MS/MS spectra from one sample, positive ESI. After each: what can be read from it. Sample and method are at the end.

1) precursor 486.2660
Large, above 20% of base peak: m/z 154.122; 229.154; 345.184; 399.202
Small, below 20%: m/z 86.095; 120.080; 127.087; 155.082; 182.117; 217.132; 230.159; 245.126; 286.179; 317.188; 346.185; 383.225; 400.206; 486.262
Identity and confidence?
Small ions: 127.087 C6H11N2O+, 86.095 C5H12N+. Eluted at 3.3 min.

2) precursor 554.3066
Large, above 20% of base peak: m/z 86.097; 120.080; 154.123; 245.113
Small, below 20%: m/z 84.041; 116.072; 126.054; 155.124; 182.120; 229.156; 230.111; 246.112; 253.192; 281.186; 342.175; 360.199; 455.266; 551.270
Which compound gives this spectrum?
Small ions: 154.123 C9H16NO+, 86.097 C5H12N+. Possible markers: 86.097 (leucine or isoleucine immonium). Eluted at 3.3 min.

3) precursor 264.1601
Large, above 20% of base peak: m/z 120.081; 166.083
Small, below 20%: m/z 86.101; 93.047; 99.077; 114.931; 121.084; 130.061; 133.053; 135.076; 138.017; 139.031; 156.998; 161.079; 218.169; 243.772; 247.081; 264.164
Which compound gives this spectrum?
Ion formula C15H22NO3+; adduct and structure open. A better scan would help confirm this. Much of the strong signal is not assigned to this ion. Eluted at 3.3 min.

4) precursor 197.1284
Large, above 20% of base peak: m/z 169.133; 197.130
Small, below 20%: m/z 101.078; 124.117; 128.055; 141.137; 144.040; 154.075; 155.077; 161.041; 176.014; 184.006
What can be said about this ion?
Precursor loses CO to 169.133. Small ions: 169.133 C9H17N2O+. Eluted at 3.3 min.

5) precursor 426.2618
Large, above 20% of base peak: m/z 168.138 [C10H18NO+]; 215.140 [C13H17N3+•]
Small, below 20%: m/z 86.095 [C5H12N+]; 126.129; 133.063; 150.137; 156.143; 169.138; 184.134; 196.133 [C11H18NO2+]; 197.128 [C10H17N2O2+]; 211.143 [C11H19N2O2+]; 216.142; 267.202; 281.228; 295.217 [C20H27N2+ (loss of CH9NO6)]; 309.178; 409.322
Which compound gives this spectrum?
Ion C21H36N3O6+, likely [M+H]+ of C21H35N3O6; structure open. A better scan would help confirm this. Estimated probability 0.72. Eluted at 3.3 min.

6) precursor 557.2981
Large, above 20% of base peak: m/z 263.138 [C14H19N2O3+]; 295.165 [C15H23N2O4+]; 360.192 [C19H26N3O4+ (loss of C10H15NO3)]; 361.197
Small, below 20%: m/z 86.099; 198.114; 205.134 [C12H17N2O+]; 215.134; 229.155; 245.117 [C15H17O3+]; 247.110; 264.139; 267.169 [C14H23N2O3+]; 296.166; 392.217; 393.217 [C24H29N2O3+ (loss of C5H12N2O4)]; 499.216 [C25H31N4O7+ (loss of C4H10)]; 543.753
Which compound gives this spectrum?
Ion C29H41N4O7+, likely [M+H]+ of C29H40N4O7; structure open. Estimated probability 0.78. Eluted at 3.4 min.

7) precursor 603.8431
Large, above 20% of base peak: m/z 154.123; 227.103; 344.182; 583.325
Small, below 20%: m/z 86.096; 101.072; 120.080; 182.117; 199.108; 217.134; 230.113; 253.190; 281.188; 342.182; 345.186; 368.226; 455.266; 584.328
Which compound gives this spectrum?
Small ions: 154.123 C9H16NO+, 101.072 C4H9N2O+, 86.096 C5H12N+. Possible markers: 86.096 (leucine or isoleucine immonium). Eluted at 3.4 min.

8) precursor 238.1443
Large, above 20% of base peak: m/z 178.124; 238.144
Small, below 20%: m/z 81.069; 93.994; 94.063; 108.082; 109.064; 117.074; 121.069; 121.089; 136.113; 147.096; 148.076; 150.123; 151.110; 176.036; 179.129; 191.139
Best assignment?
Ion formula C13H20NO3+; adduct and structure open. A better scan would help confirm this. Eluted at 3.4 min.

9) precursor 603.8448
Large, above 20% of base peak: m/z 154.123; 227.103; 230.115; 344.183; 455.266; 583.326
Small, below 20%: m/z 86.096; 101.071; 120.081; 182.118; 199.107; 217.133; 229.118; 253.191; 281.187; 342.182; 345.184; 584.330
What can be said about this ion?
Small ions: 154.123 C9H16NO+, 101.071 C4H9N2O+, 86.096 C5H12N+. Possible markers: 86.096 (leucine or isoleucine immonium). Eluted at 3.4 min.

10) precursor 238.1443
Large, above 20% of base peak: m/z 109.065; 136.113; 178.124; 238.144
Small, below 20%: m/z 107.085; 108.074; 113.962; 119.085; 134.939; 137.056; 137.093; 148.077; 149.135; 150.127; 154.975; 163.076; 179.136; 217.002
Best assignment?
Ion formula C13H20NO3+; adduct and structure open. A better scan would help confirm this. Eluted at 3.4 min.

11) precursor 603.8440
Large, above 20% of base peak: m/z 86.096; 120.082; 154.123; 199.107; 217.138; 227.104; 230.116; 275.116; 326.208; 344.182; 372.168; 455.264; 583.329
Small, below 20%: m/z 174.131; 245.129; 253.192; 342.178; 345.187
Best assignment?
Small ions: 154.123 C9H16NO+, 86.096 C5H12N+. Possible markers: 86.096 (leucine or isoleucine immonium). Eluted at 3.4 min.

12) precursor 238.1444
Large, above 20% of base peak: m/z 178.123 [C11H16NO+ (loss of C2H4O2)]; 238.144 [C13H20NO3+ (precursor)]
Small, below 20%: m/z 83.086; 108.079; 109.065 [C7H9O+ (loss of C6H11NO2)]; 110.064; 121.087; 122.094; 135.107; 136.111; 137.096 [C9H13O+ (loss of C4H7NO2)]; 148.077; 150.126; 162.094; 179.124; 181.126; 205.044; 227.100
What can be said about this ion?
Ion C13H20NO3+, likely [M+H]+ of C13H19NO3; structure open. A better scan would help confirm this. Estimated probability 0.80. Eluted at 3.4 min.

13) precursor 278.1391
Large, above 20% of base peak: m/z 120.080; 166.085 [C9H12NO2+ (loss of C6H8O2)]
Small, below 20%: m/z 85.064 [C5H9O+ (loss of C10H11NO3)]; 86.095; 103.055; 110.066; 118.064; 121.079; 128.989; 149.059 [C9H9O2+ (loss of C6H11NO2)]; 175.092; 178.079; 184.148; 199.185; 227.002; 232.137; 256.078; 261.221
Which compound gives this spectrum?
Ion C15H20NO4+, likely [M+H]+ of C15H19NO4; structure open. Likely class: Carboxylic acids and derivatives. A better scan would help confirm this. Estimated probability 0.92. Eluted at 3.4 min.

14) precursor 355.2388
Large, above 20% of base peak: m/z 98.060 [C5H8NO+]; 124.074 [C7H10NO+]; 157.102; 159.117 [C12H15+ (loss of C10H16N2O2)]; 185.132 [C14H17+ (loss of C8H14N2O2)]; 186.138; 209.126; 270.186 [C18H24NO+ (loss of C4H7NO)]; 355.242
Small, below 20%: m/z 86.055; 98.093; 112.076 [C6H10NO+]; 129.068; 131.085 [C10H11+]; 131.100; 143.087; 210.132; 230.153 [C15H20NO+ (loss of C7H11NO)]
What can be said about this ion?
Best ion formula, uncertain: C22H31N2O2+. Estimated probability 0.77. Eluted at 3.5 min.

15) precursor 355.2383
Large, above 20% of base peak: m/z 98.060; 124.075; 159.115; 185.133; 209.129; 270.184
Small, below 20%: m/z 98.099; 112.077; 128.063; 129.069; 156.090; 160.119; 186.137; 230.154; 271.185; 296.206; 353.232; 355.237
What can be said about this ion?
Best ion formula, uncertain: C22H31N2O2+. A better scan would help confirm this. Eluted at 3.6 min.

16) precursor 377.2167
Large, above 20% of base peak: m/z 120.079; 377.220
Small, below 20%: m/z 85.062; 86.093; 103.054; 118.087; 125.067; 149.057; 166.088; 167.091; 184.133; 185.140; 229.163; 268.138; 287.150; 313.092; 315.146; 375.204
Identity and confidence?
Small ions: 103.054 C8H7+. Eluted at 3.6 min.

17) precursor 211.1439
Large, above 20% of base peak: m/z 86.096 [C5H12N+ (loss of C6H7NO2)]; 211.143 [C11H19N2O2+ (precursor)]
Small, below 20%: m/z 82.061; 87.100; 98.061 [C5H8NO+ (loss of C6H11NO)]; 114.090 [C6H12NO+ (loss of C5H7NO)]; 121.043; 138.049; 138.115; 140.141; 153.066 [C7H9N2O2+ (loss of C4H10)]; 153.089; 154.072; 156.980; 183.151; 185.067; 209.059; 209.125
Which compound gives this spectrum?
[M+H]+ of C11H18N2O2; a weak lead is Cyclo(proline-leucine), CC(C)CC1NC(=O)C2CCCN2C1=O or something close to it. Likely class: Carboxylic acids and derivatives. Estimated probability 0.58. Eluted at 3.6 min.
Ranked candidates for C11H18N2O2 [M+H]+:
Cyclo(proline-leucine), CC(C)CC1NC(=O)C2CCCN2C1=O, p=0.58
something else, p=0.42

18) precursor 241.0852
Large, above 20% of base peak: m/z 209.059 [C14H9O2+ (loss of CH4O)]
Small, below 20%: m/z 151.053; 152.061 [C12H8+•]; 153.069 [C12H9+ (loss of C3H4O3)]; 155.060; 210.063
What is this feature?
Ion formula C15H13O3+; adduct and structure open. A better scan would help confirm this. Estimated probability 0.96. Eluted at 3.6 min.

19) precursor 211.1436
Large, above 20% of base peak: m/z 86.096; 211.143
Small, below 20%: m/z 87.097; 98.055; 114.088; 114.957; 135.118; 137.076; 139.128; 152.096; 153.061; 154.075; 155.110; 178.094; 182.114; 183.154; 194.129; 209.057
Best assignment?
Ion formula C11H19N2O2+; adduct and structure open. Eluted at 3.6 min.

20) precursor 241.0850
Large, above 20% of base peak: m/z 209.060 [C14H9O2+ (loss of CH4O)]
Small, below 20%: m/z 82.010; 104.101; 105.046; 109.019; 149.012; 152.061; 153.070 [C12H9+ (loss of C3H4O3)]; 156.034; 183.072; 210.060; 210.097; 212.110; 213.991; 219.090; 220.063; 222.924; 239.118
What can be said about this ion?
Ion C15H13O3+, likely [M+H]+ of C15H12O3; structure open. A better scan would help confirm this. Estimated probability 0.89. Eluted at 3.6 min.
Ranked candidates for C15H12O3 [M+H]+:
Methyl 2-benzoylbenzoate, COC(=O)c1ccccc1C(=O)c1ccccc1, p=0.28
something else, p=0.72

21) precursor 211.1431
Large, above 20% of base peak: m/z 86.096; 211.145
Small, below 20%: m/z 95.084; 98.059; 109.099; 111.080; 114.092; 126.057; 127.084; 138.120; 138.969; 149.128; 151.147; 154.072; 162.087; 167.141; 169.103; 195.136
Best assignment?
Ion formula C11H19N2O2+; adduct and structure open. A better scan would help confirm this. Eluted at 3.7 min.

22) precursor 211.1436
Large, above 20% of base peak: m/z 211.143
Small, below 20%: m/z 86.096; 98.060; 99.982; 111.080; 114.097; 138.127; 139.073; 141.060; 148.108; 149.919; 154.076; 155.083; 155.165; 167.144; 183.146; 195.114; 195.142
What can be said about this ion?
Ion C11H19N2O2+, likely [M+H]+ of C11H18N2O2; structure open. Eluted at 3.7 min.

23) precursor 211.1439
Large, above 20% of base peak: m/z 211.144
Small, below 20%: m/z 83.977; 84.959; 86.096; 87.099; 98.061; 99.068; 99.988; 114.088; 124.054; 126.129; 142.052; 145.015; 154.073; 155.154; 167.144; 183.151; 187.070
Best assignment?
[M+H]+ of C11H18N2O2; a weak lead is Cyclo(proline-leucine), CC(C)CC1NC(=O)C2CCCN2C1=O or something close to it. Eluted at 3.7 min.

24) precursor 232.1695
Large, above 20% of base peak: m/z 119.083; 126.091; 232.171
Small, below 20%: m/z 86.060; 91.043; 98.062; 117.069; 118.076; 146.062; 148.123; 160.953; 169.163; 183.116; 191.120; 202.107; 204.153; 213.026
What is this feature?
Small ions: 117.069 C9H9+, 86.060 C4H8NO+. Eluted at 3.7 min.

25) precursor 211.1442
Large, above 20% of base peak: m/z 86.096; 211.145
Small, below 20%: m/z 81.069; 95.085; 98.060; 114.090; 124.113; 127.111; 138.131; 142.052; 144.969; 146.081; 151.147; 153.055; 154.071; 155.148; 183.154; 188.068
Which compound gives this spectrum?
[M+H]+ of C11H18N2O2; a weak lead is Cyclo(proline-leucine), CC(C)CC1NC(=O)C2CCCN2C1=O or something close to it. Eluted at 3.7 min.

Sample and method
Mass spectrometer: maXis
Run type: blank
Method: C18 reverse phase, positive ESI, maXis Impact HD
Project: HMP cultures full set
